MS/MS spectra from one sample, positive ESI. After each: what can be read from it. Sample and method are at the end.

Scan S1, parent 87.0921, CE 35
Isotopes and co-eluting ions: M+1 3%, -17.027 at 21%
[87.092 207] [C4H11N2+ precursor]
[70.066 1000] [C4H8N+ (NH3 lost)]
[58.066 29]
[53.039 28]
ID: C4H11N2+; most likely C4H10N2 as [M+H]+. No structure assigned. Estimated probability 0.85. It comes off at 1375 s.
Structure candidates for C4H10N2 [M+H]+, most likely first: 2-methylprop-1-ene-1,1-diamine, CC(C)=C(N)N (11%); 1-imino-2-methylpropan-2-amine, CC(C)(N)C=N (4%); but-3-ene-1,1-diamine, C=CCC(N)N (4%); 2-(methylideneamino)propan-2-amine, C=NC(C)(C)N (4%); pyrrolidin-3-amine, NC1CCNC1 (3%); something else (74%)

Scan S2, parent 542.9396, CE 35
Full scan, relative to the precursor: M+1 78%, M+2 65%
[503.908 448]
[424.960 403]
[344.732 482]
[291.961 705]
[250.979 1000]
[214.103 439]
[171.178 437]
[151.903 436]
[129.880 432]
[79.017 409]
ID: Reads as inorganic or metal-containing ion. Estimated probability 0.65. It comes off at 1376 s.

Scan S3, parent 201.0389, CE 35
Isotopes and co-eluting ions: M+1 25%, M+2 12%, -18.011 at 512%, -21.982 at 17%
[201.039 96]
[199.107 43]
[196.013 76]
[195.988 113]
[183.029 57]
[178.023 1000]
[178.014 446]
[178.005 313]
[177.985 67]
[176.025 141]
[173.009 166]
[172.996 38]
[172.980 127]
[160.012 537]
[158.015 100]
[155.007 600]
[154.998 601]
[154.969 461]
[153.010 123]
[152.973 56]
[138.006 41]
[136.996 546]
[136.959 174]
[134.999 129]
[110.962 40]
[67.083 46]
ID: Losses from the precursor: C2H4 to 173.009, C2H6O to 154.998. Small ions: 173.009 C6H5O6+. It comes off at 1381 s.

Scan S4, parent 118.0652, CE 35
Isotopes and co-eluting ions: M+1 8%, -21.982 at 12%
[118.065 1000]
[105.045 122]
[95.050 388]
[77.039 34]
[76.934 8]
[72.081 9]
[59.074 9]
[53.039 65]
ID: Tentative composition C8H8N+. It comes off at 1381 s.

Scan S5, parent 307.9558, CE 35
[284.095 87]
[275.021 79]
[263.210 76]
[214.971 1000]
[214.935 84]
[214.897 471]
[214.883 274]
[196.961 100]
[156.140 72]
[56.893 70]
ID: Reads as inorganic or metal-containing ion. Estimated probability 0.80. It comes off at 1383 s.

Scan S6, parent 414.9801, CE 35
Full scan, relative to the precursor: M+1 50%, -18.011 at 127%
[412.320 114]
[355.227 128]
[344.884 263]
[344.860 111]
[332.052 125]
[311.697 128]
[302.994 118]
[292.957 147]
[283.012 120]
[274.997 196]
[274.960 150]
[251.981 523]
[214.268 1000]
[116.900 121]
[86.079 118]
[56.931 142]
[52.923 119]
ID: Reads as inorganic or metal-containing ion. This scan alone may not settle the call. Estimated probability 0.78. It comes off at 1383 s.

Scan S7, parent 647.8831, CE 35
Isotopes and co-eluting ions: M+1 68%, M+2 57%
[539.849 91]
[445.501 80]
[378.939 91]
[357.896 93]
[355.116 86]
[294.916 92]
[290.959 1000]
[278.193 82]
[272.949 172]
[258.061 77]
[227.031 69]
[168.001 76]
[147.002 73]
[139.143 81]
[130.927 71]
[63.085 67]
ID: Reads as inorganic or metal-containing ion. This scan alone may not settle the call. Estimated probability 0.78. It comes off at 1383 s.

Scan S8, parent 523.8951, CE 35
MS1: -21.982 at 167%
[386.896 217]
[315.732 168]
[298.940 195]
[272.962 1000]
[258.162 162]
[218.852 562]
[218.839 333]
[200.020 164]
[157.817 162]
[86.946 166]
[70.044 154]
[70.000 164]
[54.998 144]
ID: Reads as inorganic or metal-containing ion. Estimated probability 0.65. It comes off at 1384 s.

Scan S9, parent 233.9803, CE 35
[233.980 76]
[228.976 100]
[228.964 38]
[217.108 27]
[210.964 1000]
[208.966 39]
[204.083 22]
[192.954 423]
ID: Reads as inorganic or metal-containing ion. Estimated probability 0.80. It comes off at 1387 s.

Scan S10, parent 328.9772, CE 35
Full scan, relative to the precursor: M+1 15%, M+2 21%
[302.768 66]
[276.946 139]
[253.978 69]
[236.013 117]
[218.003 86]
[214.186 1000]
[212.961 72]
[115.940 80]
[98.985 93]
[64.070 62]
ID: Reads as inorganic or metal-containing ion. This scan alone may not settle the call. Estimated probability 0.78. It comes off at 1388 s.

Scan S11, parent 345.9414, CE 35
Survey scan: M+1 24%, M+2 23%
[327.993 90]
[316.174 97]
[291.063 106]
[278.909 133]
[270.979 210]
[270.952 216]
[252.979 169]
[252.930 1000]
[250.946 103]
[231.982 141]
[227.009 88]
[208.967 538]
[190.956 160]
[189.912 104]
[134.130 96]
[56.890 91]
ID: Reads as inorganic or metal-containing ion. Estimated probability 0.80. It comes off at 1391 s.

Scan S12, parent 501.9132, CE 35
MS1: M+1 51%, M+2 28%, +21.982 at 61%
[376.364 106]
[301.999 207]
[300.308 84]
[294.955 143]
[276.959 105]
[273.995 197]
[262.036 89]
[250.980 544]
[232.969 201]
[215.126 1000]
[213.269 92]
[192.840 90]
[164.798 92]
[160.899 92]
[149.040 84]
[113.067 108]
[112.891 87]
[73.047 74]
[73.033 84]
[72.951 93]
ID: Reads as inorganic or metal-containing ion. This scan alone may not settle the call. Estimated probability 0.78. It comes off at 1394 s.

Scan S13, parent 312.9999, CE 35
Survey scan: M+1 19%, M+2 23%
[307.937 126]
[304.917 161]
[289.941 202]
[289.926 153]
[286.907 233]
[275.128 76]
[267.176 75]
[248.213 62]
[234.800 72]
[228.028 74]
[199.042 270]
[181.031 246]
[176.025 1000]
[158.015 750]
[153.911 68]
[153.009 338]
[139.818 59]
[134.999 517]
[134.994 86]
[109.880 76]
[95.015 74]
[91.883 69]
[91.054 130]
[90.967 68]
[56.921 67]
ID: Reads as inorganic or metal-containing ion. This scan alone may not settle the call. Estimated probability 0.78. It comes off at 1395 s.

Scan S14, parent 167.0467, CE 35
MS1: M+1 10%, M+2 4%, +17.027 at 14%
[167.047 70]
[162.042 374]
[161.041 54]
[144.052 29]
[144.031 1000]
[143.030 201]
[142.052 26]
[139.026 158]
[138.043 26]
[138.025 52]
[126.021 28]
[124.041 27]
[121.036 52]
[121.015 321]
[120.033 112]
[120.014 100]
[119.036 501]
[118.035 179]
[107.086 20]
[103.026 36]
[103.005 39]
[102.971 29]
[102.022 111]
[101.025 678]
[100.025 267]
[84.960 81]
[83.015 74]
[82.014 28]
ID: Not annotated. It comes off at 1396 s.

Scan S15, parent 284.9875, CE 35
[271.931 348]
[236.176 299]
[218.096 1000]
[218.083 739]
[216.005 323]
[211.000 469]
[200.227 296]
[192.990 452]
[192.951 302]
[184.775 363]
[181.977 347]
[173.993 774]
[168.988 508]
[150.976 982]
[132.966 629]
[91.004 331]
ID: Reads as inorganic or metal-containing ion. This scan alone may not settle the call. Estimated probability 0.78. It comes off at 1397 s.

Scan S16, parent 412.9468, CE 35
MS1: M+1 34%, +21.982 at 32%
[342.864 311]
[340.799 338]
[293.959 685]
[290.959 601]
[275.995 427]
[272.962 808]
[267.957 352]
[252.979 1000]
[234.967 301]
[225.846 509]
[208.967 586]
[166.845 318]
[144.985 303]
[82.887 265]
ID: Reads as inorganic or metal-containing ion. Estimated probability 0.65. It comes off at 1398 s.

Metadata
MS platform: Q Exactive
Study design: Stable-isotope probing of natural marine microbial communities from Puget Sound seawater spiked with 13C7,15N-labelled homarine. Particulate samples were collected over a time course (0 to 96 hours) to track homarine degradation products, with unamended seawater as control.
Method: HILIC positive mode DDA
Run type: pooled QC
This injection: chromatography: HILIC; SeQuant ZIC- pHILIC (150 x 2.1mm,5um); material: Marine particulate matter
Study: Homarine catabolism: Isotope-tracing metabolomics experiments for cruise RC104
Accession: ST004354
